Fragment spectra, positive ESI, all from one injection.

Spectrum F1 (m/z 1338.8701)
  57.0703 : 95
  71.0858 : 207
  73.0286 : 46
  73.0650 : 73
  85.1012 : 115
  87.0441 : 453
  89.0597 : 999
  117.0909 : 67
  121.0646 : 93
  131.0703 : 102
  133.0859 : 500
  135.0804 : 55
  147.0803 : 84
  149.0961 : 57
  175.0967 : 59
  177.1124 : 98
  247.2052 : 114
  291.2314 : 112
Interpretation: Fragments with one fitting formula: 149.0961 C10H13O+, 135.0804 C9H11O+, 133.0859 C6H13O3+, 131.0703 C6H11O3+, 117.0909 C6H13O2+, 89.0597 C4H9O2+, 87.0441 C4H7O2+, 85.1012 C6H13+, 73.0650 C4H9O+, 71.0858 C5H11+, 57.0703 C4H9+. Often a marker: 133.0859 (polyethylene glycol unit), 89.0597 (polyethylene glycol unit); isomers are possible. Formula: undetermined. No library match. RT = 274 s

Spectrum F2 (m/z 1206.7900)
  57.0703 : 125 C4H9+ from *CCCC
  71.0858 : 256 C5H11+ from *CCCCC
  73.0286 : 42 C3H5O2+
  73.0650 : 61 C4H9O+
  85.1012 : 146 C6H13+ from *CCCCCC
  87.0441 : 452 C4H7O2+
  89.0597 : 999 C4H9O2+ from *CCOCCO
  117.0909 : 61 C6H13O2+
  121.0647 : 96 C8H9O+
  131.0702 : 114 C6H11O3+
  133.0858 : 528 C6H13O3+ from *CCOCCOCCO
  147.0803 : 85 C10H11O+
  149.0961 : 54 C10H13O+
  175.0966 : 66 C8H15O4+
  177.1122 : 116 C8H17O4+ from *CCOCCOCCOCCO
  247.2053 : 148 C17H27O+ from *CCOc1ccc(CCCCCCCCC)cc1
  291.2312 : 126 C19H31O2+ from *CCOCCOc1ccc(CCCCCCCCC)cc1
  447.3475 : 52 C28H47O4+
Interpretation: [M+NH4]+ of C59H112O23, probably CCCCCCCCCc1ccc(OCCOCCOCCOCCOCCOCCOCCOCCOCCOCCOCCOCCOCCOCCOCCOCCOCCOCCOCCOCCOCCOCCO)cc1. (p = 0.70). RT = 275 s.
Candidates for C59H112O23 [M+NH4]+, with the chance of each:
- CCCCCCCCCc1ccc(OCCOCCOCCOCCOCCOCCOCCOCCOCCOCCOCCOCCOCCOCCOCCOCCOCCOCCOCCOCCOCCOCCO)cc1 70%
- something else 30%

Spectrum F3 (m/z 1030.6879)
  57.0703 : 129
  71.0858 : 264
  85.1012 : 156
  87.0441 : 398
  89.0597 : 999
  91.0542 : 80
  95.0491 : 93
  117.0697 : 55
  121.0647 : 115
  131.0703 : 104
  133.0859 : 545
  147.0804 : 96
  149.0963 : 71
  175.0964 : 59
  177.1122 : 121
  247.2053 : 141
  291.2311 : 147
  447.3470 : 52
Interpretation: Fragments with one fitting formula: 149.0963 C10H13O+, 133.0859 C6H13O3+, 131.0703 C6H11O3+, 117.0697 C9H9+, 95.0491 C6H7O+, 91.0542 C7H7+, 89.0597 C4H9O2+, 87.0441 C4H7O2+, 85.1012 C6H13+, 71.0858 C5H11+, 57.0703 C4H9+. Often a marker: 133.0859 (polyethylene glycol unit), 89.0597 (polyethylene glycol unit); isomers are possible. Formula: undetermined. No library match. RT = 278 s

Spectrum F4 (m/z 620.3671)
  59.0496 : 999 C3H7O+
  87.0441 : 75 C4H7O2+
  89.0597 : 171 C4H9O2+
  103.0753 : 926 C5H11O2+
  147.0471 : 86
  147.1015 : 232 C7H15O3+
  207.0871 : 92 C8H15O6+
  239.0950 : 195 C15H13NO2+•
  251.1123 : 99 C10H19O7+
Interpretation: Ion formula probably C30H54NO12+. A better scan would help confirm this. (p = 0.51). RT = 322 s

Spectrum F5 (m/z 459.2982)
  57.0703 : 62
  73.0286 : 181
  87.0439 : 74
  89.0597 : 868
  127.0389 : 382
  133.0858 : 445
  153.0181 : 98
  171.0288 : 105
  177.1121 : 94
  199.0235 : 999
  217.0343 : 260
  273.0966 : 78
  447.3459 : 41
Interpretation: Fragments with one fitting formula: 133.0858 C6H13O3+, 127.0389 C6H7O3+, 89.0597 C4H9O2+, 87.0439 C4H7O2+, 73.0286 C3H5O2+, 57.0703 C4H9+. Often a marker: 133.0858 (polyethylene glycol unit), 89.0597 (polyethylene glycol unit); isomers are possible. Formula: undetermined. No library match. RT = 328 s

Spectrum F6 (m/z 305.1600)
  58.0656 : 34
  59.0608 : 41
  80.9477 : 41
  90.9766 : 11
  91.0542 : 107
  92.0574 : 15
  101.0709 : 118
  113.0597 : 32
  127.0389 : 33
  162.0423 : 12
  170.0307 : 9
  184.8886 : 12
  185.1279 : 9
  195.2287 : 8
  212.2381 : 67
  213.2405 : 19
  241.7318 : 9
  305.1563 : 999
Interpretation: Fragments with one fitting formula: 113.0597 C6H9O2+, 101.0709 C4H9N2O+, 91.0542 C7H7+, 59.0608 C2H7N2+, 58.0656 C3H8N+. Often a marker: 91.0542 (benzyl or tropylium); isomers are possible. Formula: undetermined. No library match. RT = 345 s

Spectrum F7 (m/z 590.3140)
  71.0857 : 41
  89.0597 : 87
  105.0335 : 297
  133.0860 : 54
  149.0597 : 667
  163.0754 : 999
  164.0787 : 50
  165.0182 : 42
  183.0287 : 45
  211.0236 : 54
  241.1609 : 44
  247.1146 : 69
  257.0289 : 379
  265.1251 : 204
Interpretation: Tentative formulas, best first: C32H48NO7S+, score 0.60. Top candidate: [M+H]+ of C32H47NO7S. Under C32H48NO7S+: main product ions: 265.1251 C15H21O2S+, 247.1146 C15H19OS+, 241.1609 C14H25OS+, 211.0236 C9H7O6+, 183.0287 C8H7O5+, 165.0182 C8H5O4+, 163.0754 C10H11O2+, 149.0597 C9H9O2+, 105.0335 C7H5O+, 71.0857 C5H11+. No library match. RT = 346 s

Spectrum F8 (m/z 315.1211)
  89.0596 : 44
  105.0336 : 168 C7H5O+
  149.0598 : 999 C9H9O2+
  251.8647 : 47
  256.1186 : 175
Interpretation: Likely Diethylene glycol dibenzoate, O=C(OCCOCCOC(=O)c1ccccc1)c1ccccc1 or a close isomer (C18H18O5, [M+H]+). (p = 0.87). RT = 402 s.
Candidates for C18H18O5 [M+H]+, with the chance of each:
- Diethylene glycol dibenzoate, O=C(OCCOCCOC(=O)c1ccccc1)c1ccccc1 41%
- something else 59%

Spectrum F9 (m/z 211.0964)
  87.0442 : 116 C4H7O2+
  105.0336 : 614 C7H5O+
  113.9635 : 46
  147.9451 : 40
  149.0598 : 999 C9H9O2+ (loss of C2H6O2)
  175.0965 : 59
Interpretation: [M+H]+ of C11H14O4; a weak lead is 2-(2-Hydroxyethoxy)ethyl benzoate, O=C(OCCOCCO)c1ccccc1 or something close to it. Likely class: Benzene and substituted derivatives. (p = 0.52). RT = 505 s.
Candidates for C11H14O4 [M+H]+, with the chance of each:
- 2-(2-Hydroxyethoxy)ethyl benzoate, O=C(OCCOCCO)c1ccccc1 47%
- something else 53%

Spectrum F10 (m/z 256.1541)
  84.9598 : 242
  87.0442 : 97 C4H7O2+
  89.0598 : 999 C4H9O2+
  133.0859 : 609 C6H13O3+
  151.0966 : 59 C6H15O4+
  158.9283 : 112
  176.9380 : 83
  177.1122 : 83 C8H17O4+ (loss of C5H5N)
  204.9334 : 157
  232.9283 : 259
  237.9085 : 72
  239.1488 : 551
  250.9381 : 129
Interpretation: Ion formula probably C13H22NO4+. This spectrum alone may not be enough to confirm it. (p = 0.77). RT = 513 s

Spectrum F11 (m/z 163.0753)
  55.9349 : 92
  57.0340 : 108 C3H5O+
  69.0339 : 261 C4H5O+ (loss of C6H6O)
  71.0495 : 84 C4H7O+ (loss of C6H4O)
  73.0287 : 101 C3H5O2+ (loss of C7H6)
  80.9453 : 165
  83.0129 : 101 C4H3O2+ (loss of C6H8)
  83.0493 : 114 C5H7O+ (loss of C5H4O)
  84.9598 : 169
  85.0285 : 291 C4H5O2+ (loss of C6H6)
  97.0284 : 77 C5H5O2+ (loss of C5H6)
  99.0441 : 197 C5H7O2+ (loss of C5H4)
  105.0335 : 999 C7H5O+ (loss of C3H6O)
  116.9661 : 324
  117.0546 : 346
  127.0390 : 93
  139.9822 : 806
  163.0755 : 260 precursor
Interpretation: Ion formula probably C10H11O2+. (p = 0.79). RT = 515 s.
Candidates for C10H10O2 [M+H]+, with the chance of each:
- Benzoylacetone, CC(=O)CC(=O)c1ccccc1 16%
- Allyl benzoate, C=CCOC(=O)c1ccccc1 12%
- something else 72%

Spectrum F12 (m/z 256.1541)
  84.9598 : 214
  87.0444 : 109 C4H7O2+
  89.0597 : 999 C4H9O2+
  133.0859 : 594 C6H13O3+
  158.9286 : 80
  176.9386 : 101
  177.1126 : 126 C8H17O4+ (loss of C5H5N)
  186.9229 : 43
  204.9339 : 114
  214.9189 : 43
  222.9443 : 78
  232.9282 : 308
  239.1489 : 590
  250.9387 : 140
Interpretation: Ion formula probably C13H22NO4+. This spectrum alone may not be enough to confirm it. (p = 0.76). RT = 562 s

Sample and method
Source given for the study: environmental samples
Acquired on: Q Exactive
Preparation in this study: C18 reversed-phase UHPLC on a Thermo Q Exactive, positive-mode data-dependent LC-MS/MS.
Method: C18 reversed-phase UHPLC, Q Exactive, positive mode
Data set: EMP 500 Metabolomics
